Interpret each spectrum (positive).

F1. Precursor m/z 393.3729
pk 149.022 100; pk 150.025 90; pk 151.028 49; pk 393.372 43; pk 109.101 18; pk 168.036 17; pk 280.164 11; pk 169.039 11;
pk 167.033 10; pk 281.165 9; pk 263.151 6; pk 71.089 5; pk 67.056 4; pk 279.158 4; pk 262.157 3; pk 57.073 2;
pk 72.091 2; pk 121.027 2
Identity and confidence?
Best ion formula, uncertain: C26H49O2+. Another ion of the same compound would help confirm this. Much of the strong signal is not assigned to this ion. Elutes at 4.6 min.

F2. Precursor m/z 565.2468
pk 565.248 100 [precursor]; pk 509.186 55 [C25H35O7P2+ loss of C4H8]; pk 453.123 13 [C21H27O7P2+ loss of C8H16]; pk 223.050 10 [C11H12O3P+]; pk 279.114 8; pk 335.178 5; pk 271.203 4; pk 431.340 4;
pk 413.323 3; pk 397.068 3; pk 215.141 2; pk 159.081 2; pk 241.067 1; pk 297.126 1
Which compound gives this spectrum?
Best ion formula, uncertain: C29H43O7P2+. Confidence 0.58. Elutes at 4.7 min.

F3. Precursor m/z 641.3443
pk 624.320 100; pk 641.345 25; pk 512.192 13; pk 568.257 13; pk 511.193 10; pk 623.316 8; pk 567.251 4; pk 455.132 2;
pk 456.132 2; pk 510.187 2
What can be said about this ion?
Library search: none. Ranked ion formulas (unconfirmed): C39H46N4NaO3+ (81% of fragment height); C35H50ClN4O5+ (81% of fragment height). Elutes at 4.7 min.

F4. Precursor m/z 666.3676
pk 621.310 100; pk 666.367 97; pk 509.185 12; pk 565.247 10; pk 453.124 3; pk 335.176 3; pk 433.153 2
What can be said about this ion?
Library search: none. Ranked ion formulas (unconfirmed): C31H56NO14+ (95% of fragment height). Losses from the precursor: C2H7N to 621.310. Elutes at 4.7 min.

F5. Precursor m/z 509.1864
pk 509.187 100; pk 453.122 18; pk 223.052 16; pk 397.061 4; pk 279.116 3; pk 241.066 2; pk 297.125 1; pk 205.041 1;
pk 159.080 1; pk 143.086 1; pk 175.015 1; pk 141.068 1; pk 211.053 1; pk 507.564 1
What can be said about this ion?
Reads as metal adduct ion. Confidence 0.66. Elutes at 4.7 min.

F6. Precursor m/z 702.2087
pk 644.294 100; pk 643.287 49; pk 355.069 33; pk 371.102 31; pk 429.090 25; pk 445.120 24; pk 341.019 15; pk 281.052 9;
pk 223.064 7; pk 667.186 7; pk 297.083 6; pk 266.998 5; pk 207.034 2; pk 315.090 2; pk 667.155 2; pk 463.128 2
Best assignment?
Reads as siloxane background ion. This scan alone may not settle the call. Confidence 0.89. Elutes at 4.7 min.

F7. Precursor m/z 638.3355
pk 621.310 100 [C33H51O7P2+ loss of NH3]; pk 565.248 22 [C29H43O7P2+ loss of C4H11N]; pk 509.186 15 [C25H35O7P2+ loss of C8H19N]; pk 638.338 15 [precursor]; pk 453.123 4; pk 335.177 3; pk 535.238 2; pk 279.114 2;
pk 591.300 2
What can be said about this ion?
Best ion formula, uncertain: C33H54NO7P2+. Confidence 0.59. Elutes at 4.9 min.
Chance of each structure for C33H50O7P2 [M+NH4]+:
- CC(C)(C)c1ccc(OP2OCC3(CO2)COP(=O)(Oc2ccc(C(C)(C)C)cc2C(C)(C)C)OC3)c(C(C)(C)C)c1: 0.39
- something else: 0.61

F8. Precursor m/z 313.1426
pk 149.023 100 [C8H5O3+ loss of C11H16O]; pk 91.055 72 [C7H7+]; pk 313.143 42 [precursor]; pk 205.086 29 [C12H13O3+ loss of C7H8O]; pk 239.067 4; pk 164.950 3; pk 212.129 3; pk 212.087 3;
pk 57.073 2; pk 65.041 2; pk 296.229 2; pk 165.087 2
What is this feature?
[M+H]+ of C19H20O4; probably Benzyl butyl phthalate, CCCCOC(=O)c1ccccc1C(=O)OCc1ccccc1 or a near isomer. Confidence 0.72. Elutes at 5.0 min.
Chance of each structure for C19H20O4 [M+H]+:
- Benzyl butyl phthalate, CCCCOC(=O)c1ccccc1C(=O)OCc1ccccc1: 0.72
- something else: 0.28

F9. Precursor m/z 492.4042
pk 492.402 100 [precursor]; pk 102.127 94 [C6H16N+]; pk 59.062 6; pk 451.357 3; pk 149.027 2; pk 60.082 2; pk 391.282 2
What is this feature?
Best ion formula, uncertain: C30H54NO4+. This scan alone may not settle the call. Confidence 0.72. Elutes at 5.0 min.

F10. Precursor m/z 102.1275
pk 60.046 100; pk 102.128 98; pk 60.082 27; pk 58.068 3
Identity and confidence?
Best ion formula, uncertain: C6H16N+. Elutes at 5.1 min.

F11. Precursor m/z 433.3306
pk 433.328 100 [precursor]; pk 149.022 29 [C8H5O3+]; pk 71.087 10; pk 85.101 9 [C6H13+]; pk 275.161 9; pk 289.178 7 [C18H25O3+ loss of C9H20O]; pk 127.147 6 [C9H19+]; pk 141.162 6 [C10H21+];
pk 57.073 4; pk 293.176 3; pk 416.370 3; pk 307.189 3 [C18H27O4+ loss of C9H18]; pk 345.296 2 [C20H41O4+ loss of C7H4]; pk 99.116 2 [C7H15+]; pk 416.217 2; pk 167.033 1 [C8H7O4+];
pk 119.086 1
Annotation?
Ion C27H45O4+, likely [M+H]+ of C27H44O4; structure open. Confidence 1.00. Elutes at 5.1 min.
Chance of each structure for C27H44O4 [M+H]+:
- 2-O-decyl 1-O-nonyl benzene-1,2-dicarboxylate, CCCCCCCCCCOC(=O)c1ccccc1C(=O)OCCCCCCCCC: 0.30
- CC(C)CCCCCCCOC(=O)c1ccccc1C(=O)OCCCCCCC(C)C: 0.03
- CC(CCCOC(=O)c1ccccc1C(=O)OCCC(C)CC(C)(C)C)CC(C)(C)C (in silico): 0.03
- something else: 0.64

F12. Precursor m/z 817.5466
pk 817.548 100 [precursor]; pk 688.395 62 [C40H54N3O7+ loss of C8H19N]; pk 632.330 28 [C36H46N3O7+ loss of C12H27N]; pk 744.462 16; pk 576.270 16 [C32H38N3O7+]; pk 219.173 11 [C15H23O+]; pk 800.525 6; pk 163.110 4 [C11H15O+];
pk 470.229 3; pk 564.344 2
Best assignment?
Best ion formula, uncertain: C48H73N4O7+. This scan alone may not settle the call. Confidence 0.71. Elutes at 5.1 min.

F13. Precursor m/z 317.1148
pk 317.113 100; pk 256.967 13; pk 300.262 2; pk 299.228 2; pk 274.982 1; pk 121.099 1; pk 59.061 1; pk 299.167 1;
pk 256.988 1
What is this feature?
Best ion formula, uncertain: C16H22KO4+. Another ion of the same compound would help confirm this. Elutes at 5.1 min.

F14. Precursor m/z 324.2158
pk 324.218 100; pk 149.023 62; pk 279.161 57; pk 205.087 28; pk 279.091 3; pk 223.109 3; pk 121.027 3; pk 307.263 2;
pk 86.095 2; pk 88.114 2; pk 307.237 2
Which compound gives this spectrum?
Composition C18H30NO4+; not identified further. This scan alone may not settle the call. Elutes at 5.1 min.

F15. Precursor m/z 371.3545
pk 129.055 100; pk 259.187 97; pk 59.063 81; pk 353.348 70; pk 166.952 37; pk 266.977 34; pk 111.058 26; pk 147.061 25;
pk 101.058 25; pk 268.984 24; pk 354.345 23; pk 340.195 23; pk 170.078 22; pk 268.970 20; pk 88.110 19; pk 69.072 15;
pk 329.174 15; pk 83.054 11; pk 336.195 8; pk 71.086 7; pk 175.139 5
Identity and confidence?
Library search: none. No confident formula. By mass alone: 129.055 C6H9O3+, 71.086 C5H11+. Elutes at 5.2 min.

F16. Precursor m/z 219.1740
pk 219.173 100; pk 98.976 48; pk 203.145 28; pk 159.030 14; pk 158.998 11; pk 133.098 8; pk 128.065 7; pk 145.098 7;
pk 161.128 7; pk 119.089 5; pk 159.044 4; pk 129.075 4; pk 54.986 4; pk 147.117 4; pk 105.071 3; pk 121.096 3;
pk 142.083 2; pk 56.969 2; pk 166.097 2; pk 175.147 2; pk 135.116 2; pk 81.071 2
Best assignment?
Composition C15H23O+; not identified further. This scan alone may not settle the call. Much of the strong signal is not assigned to this ion. Elutes at 5.3 min.

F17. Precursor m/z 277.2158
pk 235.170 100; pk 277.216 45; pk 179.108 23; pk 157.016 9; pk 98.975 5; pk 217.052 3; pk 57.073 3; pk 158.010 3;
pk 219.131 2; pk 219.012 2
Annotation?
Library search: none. Ranked ion formulas (unconfirmed): C18H29O2+ (32% of fragment height). Elutes at 5.3 min.

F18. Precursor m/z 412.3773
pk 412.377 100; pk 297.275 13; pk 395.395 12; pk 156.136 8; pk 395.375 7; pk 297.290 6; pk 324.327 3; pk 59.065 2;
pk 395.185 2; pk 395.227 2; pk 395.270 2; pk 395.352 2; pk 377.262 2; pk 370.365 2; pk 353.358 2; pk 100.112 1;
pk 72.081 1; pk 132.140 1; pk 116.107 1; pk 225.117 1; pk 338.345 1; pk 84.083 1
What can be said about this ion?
Best ion formula, uncertain: C25H50NO3+. Elutes at 5.3 min.

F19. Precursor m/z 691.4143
pk 413.265 100; pk 301.140 28 [C16H22NaO4+]; pk 576.509 3
Annotation?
Best ion formula, uncertain: C40H60NaO8+. Confidence 0.59. Elutes at 5.4 min.

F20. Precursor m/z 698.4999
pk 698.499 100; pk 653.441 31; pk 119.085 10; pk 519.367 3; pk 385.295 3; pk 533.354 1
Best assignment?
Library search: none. No confident formula. Losses from the precursor: C2H7N to 653.441. By mass alone: 119.085 C9H11+. Elutes at 5.4 min.

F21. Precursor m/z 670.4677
pk 653.442 100 [C40H61O7+ loss of NH3]; pk 670.468 46 [precursor]; pk 119.085 22 [C9H11+]; pk 533.365 6; pk 519.369 6; pk 385.295 4; pk 413.327 2
Annotation?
Ion C40H64NO7+, likely [M+NH4]+ of C40H60O7; structure open. Confidence 0.79. Elutes at 5.4 min.
Chance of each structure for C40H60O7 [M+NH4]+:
- CCCCCCCCCCCCCCCCCC(=O)OCC(O)C1OC(c2ccc(C)cc2)OC2COC(c3ccc(C)cc3)OC21: 0.30
- CCCCCCCCCCCCCCCCCC(=O)OCC(O)C1OC(c2ccc(C)c(C)c2)OC2COC(c3ccccc3)OC21 (in silico): 0.03
- CCCCCCCCCCCCCCCC(=O)OCC(O)C1OC(c2ccc(CC)cc2)OC2COC(c3ccc(CC)cc3)OC21 (in silico): 0.03
- something else: 0.64

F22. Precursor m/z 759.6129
pk 701.556 100 [C42H79NaO4P+ loss of C2H6N2]; pk 184.073 40; pk 574.483 10; pk 605.550 9; pk 642.428 6; pk 185.077 3; pk 701.499 2
Best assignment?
Best ion formula, uncertain: C44H85N2NaO4P+. This scan alone may not settle the call. Confidence 0.66. Elutes at 5.5 min.

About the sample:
Species: Mus musculus
Time: 24 weeks of age
Strain: C57BL/6
Treatment: high-fat diet, diet reversed to control
Material: sciatic nerve
Project: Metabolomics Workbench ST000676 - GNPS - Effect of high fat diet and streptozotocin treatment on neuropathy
